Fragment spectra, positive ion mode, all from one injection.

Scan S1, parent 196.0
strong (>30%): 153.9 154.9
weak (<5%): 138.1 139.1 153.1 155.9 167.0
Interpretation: Reads as inorganic or metal-containing ion. (p = 0.80). It comes off at 20.6 min.

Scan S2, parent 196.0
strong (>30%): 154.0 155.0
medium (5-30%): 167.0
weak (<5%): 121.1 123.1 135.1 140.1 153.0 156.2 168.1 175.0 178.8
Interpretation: Reads as inorganic or metal-containing ion. (p = 0.65). It comes off at 23.1 min.

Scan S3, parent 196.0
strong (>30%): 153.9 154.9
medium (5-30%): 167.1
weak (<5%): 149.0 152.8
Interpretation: Reads as inorganic or metal-containing ion. (p = 0.65). It comes off at 22.2 min.

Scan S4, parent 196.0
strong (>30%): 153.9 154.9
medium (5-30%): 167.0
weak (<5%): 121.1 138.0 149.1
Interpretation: Reads as inorganic or metal-containing ion. (p = 0.65). It comes off at 20.9 min.

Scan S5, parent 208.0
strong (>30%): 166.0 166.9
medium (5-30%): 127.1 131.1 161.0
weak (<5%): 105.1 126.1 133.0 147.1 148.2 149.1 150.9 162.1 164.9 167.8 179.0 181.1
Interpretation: Reads as inorganic or metal-containing ion. A better scan would help confirm this. (p = 0.72). It comes off at 22.6 min.

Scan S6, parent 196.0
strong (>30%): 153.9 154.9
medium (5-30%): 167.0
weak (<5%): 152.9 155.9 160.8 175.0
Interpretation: Reads as inorganic or metal-containing ion. (p = 0.65). It comes off at 21.4 min.

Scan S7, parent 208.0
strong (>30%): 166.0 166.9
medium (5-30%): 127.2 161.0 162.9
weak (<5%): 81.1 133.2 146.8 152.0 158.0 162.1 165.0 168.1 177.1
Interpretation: Reads as inorganic or metal-containing ion. A better scan would help confirm this. (p = 0.76). It comes off at 21.9 min.

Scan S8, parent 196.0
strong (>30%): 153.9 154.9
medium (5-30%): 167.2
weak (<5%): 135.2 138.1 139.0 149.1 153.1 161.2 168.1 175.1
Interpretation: Reads as inorganic or metal-containing ion. A better scan would help confirm this. (p = 0.78). It comes off at 22.3 min.

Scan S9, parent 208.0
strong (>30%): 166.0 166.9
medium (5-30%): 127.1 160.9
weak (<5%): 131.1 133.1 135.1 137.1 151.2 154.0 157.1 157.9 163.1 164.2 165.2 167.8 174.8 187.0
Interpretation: Reads as inorganic or metal-containing ion. A better scan would help confirm this. (p = 0.78). It comes off at 23.0 min.

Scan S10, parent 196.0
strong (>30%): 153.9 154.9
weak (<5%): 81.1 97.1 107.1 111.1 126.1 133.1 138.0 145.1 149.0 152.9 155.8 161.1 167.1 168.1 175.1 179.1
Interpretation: Reads as inorganic or metal-containing ion. A better scan would help confirm this. (p = 0.78). It comes off at 24.1 min.

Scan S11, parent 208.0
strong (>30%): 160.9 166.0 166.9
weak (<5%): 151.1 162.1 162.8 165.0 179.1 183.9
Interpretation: Reads as inorganic or metal-containing ion. (p = 0.65). It comes off at 34.9 min.

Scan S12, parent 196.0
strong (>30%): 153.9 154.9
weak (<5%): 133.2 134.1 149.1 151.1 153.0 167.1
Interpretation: Reads as inorganic or metal-containing ion. (p = 0.80). It comes off at 21.2 min.

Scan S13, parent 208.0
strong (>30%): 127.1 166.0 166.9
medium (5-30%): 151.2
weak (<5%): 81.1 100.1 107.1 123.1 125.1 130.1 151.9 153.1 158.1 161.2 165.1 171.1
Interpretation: Reads as inorganic or metal-containing ion. (p = 0.80). It comes off at 25.3 min.

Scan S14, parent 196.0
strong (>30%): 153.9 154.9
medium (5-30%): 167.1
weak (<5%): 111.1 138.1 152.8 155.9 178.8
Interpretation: Reads as inorganic or metal-containing ion. A better scan would help confirm this. (p = 0.78). It comes off at 23.0 min.

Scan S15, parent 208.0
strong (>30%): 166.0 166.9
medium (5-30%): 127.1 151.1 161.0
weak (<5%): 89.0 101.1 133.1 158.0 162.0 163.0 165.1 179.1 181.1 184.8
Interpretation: Reads as inorganic or metal-containing ion. A better scan would help confirm this. (p = 0.78). It comes off at 20.7 min.

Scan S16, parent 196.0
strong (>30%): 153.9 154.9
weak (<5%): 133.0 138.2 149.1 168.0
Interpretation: Reads as inorganic or metal-containing ion. (p = 0.65). It comes off at 21.5 min.

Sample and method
Organism: Thalassiosira pseudonana
Mass spectrometer: Thermo Scientific LTQ FT Ultra
Preparation in this study: Extracts reconstituted in 90:10 water:acetonitrile; reverse-phase Synergi Fusion-RP column; LTQ FT Ultra, ESI positive, m/z 100-1000.
Sample: extract: 90:10 water:acetonitrile; method: reverse phase LC, LTQ FT Ultra, ESI positive
Project: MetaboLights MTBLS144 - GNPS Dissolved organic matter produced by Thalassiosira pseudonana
Tags: Thalassiosira pseudonana
